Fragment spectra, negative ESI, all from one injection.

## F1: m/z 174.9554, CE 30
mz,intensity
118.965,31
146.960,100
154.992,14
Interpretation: Reads as inorganic or metal-containing ion. Confidence 0.80. It comes off at 378 s.

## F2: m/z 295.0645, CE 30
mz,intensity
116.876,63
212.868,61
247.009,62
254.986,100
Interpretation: Ion formula C8H16NaO10-; adduct and structure open. Another ion of the same compound would help confirm this. Some main peaks are unassigned, so the spectrum may be mixed. It comes off at 377 s.

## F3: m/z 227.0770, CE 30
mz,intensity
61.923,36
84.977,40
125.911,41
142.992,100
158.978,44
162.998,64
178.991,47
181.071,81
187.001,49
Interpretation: Ion formula C7H15O8-; adduct and structure open. Some main peaks are unassigned, so the spectrum may be mixed. It comes off at 377 s.

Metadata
Instrument: Thermo Q Exactive HF hybrid Orbitrap
Sample metadata: run type: pooled QC; chromatography: HILIC; XBridge BEH Amide (100 x 2.1mm,2.5um); material: HEK cells
Dataset: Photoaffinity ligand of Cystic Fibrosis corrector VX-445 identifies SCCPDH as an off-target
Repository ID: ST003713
